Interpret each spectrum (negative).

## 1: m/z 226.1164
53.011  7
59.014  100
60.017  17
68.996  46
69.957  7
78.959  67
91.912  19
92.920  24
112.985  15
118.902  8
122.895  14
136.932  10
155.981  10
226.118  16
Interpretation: Ion formula C12H17O4-; adduct and structure open. What was isolated is the M+1 isotope of that ion. tR 5.2 min. Collision energy 60.

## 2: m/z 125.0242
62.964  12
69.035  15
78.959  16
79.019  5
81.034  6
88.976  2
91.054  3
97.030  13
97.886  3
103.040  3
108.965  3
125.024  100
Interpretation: Ion formula C6H5O3-; adduct and structure open. tR 5.3 min. Collision energy 60.

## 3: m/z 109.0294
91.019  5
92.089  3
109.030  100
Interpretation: Ion formula probably C6H5O2-. May be an in-source fragment. tR 4.5 min. Collision energy 60.

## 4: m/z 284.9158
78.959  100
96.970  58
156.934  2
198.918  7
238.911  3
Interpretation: Reads as inorganic or metal-containing ion. tR 3.3 min. Collision energy 60.

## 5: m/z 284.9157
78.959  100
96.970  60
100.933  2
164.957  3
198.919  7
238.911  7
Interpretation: Reads as inorganic or metal-containing ion. tR 4.9 min. Collision energy 60.

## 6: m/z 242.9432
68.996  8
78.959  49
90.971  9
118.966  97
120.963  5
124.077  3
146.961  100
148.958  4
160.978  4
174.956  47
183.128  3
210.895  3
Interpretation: Reads as inorganic or metal-containing ion. tR 5.0 min. Collision energy 60.

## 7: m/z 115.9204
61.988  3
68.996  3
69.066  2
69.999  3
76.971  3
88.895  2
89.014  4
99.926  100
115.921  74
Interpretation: Reads as inorganic or metal-containing ion. tR 3.8 min. Collision energy 60.

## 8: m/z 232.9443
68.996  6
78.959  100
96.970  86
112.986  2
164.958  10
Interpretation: Reads as inorganic or metal-containing ion. tR 4.7 min. Collision energy 60.

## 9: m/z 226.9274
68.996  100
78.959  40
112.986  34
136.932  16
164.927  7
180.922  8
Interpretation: Reads as inorganic or metal-containing ion. The spectrum may be mixed. tR 4.0 min. Collision energy 60.

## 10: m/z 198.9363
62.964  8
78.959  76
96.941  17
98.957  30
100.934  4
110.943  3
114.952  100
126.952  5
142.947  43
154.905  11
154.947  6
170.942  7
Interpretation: Reads as inorganic or metal-containing ion. tR 4.5 min. Collision energy 60.

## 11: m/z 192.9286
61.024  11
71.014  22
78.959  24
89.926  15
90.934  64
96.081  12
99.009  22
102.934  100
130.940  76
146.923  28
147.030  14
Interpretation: Reads as inorganic or metal-containing ion. tR 4.7 min. Collision energy 60.

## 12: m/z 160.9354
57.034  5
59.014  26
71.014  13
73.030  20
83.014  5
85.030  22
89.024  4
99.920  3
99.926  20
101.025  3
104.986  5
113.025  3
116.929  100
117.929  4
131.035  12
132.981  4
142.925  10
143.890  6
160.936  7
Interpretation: Reads as inorganic or metal-containing ion. The spectrum may be mixed. tR 4.1 min. Collision energy 60.

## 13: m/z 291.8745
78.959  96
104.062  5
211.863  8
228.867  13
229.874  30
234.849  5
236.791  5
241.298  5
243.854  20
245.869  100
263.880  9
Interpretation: Reads as inorganic or metal-containing ion. tR 4.0 min. Collision energy 60.

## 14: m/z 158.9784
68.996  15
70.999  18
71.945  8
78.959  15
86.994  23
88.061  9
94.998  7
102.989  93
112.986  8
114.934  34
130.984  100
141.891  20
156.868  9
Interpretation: Probably not a sample metabolite as such: magnesium adduct ion, MgC3H3O6-. This scan alone may not settle the call. tR 3.9 min. Collision energy 60.

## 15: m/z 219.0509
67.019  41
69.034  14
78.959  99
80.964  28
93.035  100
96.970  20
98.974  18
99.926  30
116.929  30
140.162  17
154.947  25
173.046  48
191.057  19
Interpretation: Ion formula C8H11O7-; adduct and structure open. Much of the strong signal is not assigned to this ion. tR 3.3 min. Collision energy 60.

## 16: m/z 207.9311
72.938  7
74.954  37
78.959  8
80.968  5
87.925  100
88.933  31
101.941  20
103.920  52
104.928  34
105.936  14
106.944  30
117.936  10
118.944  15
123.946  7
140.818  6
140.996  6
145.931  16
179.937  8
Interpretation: Reads as inorganic or metal-containing ion. tR 5.3 min. Collision energy 60.

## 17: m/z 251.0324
68.996  4
78.959  100 <O3P->
96.970  52 <H2O4P->
194.926  2
Interpretation: Ion formula probably C8H12O7P-. tR 3.3 min. Collision energy 60.
Structure candidates for C8H13O7P [M-H]-, most likely first: CC1C(O)CC(C(=O)O)=CC1OP(=O)(O)O (0.08) | CC1CC(C(=O)O)=CC(OP(=O)(O)O)C1O (0.03) | phosphono 2-ethoxy-2-methyl-3-oxopent-4-enoate, C=CC(=O)C(C)(OCC)C(=O)OP(=O)(O)O (0.03) | other (0.86)

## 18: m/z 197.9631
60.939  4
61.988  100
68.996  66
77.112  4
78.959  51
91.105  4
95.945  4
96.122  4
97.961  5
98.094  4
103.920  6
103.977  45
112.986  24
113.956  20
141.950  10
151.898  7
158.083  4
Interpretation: Probably not a sample metabolite as such: salt cluster ion, C2NO5F3Na-. tR 5.0 min. Collision energy 60.

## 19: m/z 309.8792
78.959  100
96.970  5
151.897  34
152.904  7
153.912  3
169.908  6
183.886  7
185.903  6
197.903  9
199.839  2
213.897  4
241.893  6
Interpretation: Reads as inorganic or metal-containing ion. tR 4.8 min. Collision energy 60.

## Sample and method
Acquired on: Thermo Q Exactive Orbitrap
Material: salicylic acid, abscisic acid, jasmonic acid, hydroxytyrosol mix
Method: negative mode
Run type: standard
Sample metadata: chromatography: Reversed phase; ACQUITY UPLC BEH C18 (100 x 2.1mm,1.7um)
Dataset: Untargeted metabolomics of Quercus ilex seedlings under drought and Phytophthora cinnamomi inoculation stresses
